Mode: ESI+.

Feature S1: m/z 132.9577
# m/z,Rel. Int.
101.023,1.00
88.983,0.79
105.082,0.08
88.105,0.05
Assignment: Likely inorganic or metal-containing ion. This scan alone may not settle the call. Estimated probability 0.76. Retention 836 s.

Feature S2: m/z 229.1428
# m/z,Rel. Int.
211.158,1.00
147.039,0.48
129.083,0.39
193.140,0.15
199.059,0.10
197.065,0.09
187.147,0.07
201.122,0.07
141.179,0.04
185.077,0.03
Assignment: Ion formula probably C12H21O4+. This scan alone may not settle the call. Some main peaks are unassigned, so the spectrum may be mixed. Retention 837 s.

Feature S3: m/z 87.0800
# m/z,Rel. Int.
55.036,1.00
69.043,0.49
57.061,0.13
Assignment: Ion formula probably C5H11O+. This scan alone may not settle the call. Some main peaks are unassigned, so the spectrum may be mixed. Retention 837 s.

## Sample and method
Species: Homo sapiens
Mass spectrometer: LTQ Orbitrap Velos (Thermo Scientific)
Sample: material: maternal plasma
Title: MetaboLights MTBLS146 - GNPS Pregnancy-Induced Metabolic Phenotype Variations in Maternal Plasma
